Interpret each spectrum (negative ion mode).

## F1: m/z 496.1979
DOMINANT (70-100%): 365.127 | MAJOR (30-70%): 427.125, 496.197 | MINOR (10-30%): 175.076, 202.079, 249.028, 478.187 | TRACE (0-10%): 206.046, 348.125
Best ion formula, uncertain: C27H30NO8-. Estimated probability 0.50.
Assigned peaks: 175.076 = C11H11O2-; 206.046 = C10H8NO4-; 249.028 = C11H7NO6-•; 348.125 = C21H18NO4- loss of C6H12O4; 365.127 = C21H19NO5-•; 478.187 = C27H28NO7- loss of H2O; 496.197 = precursor

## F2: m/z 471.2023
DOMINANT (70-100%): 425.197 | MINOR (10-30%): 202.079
Composition C26H31O8-; not identified further. Estimated probability 1.00.
Assigned peaks: 425.197 = C25H29O6- loss of CH2O2

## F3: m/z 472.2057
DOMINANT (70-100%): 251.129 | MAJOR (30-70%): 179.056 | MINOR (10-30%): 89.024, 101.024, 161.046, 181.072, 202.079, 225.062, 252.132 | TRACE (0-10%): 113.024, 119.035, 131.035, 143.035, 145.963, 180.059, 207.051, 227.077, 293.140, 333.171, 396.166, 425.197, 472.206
Best ion formula, uncertain: C26H31O8-. What was isolated is the M+1 isotope of that ion. Estimated probability 0.77.
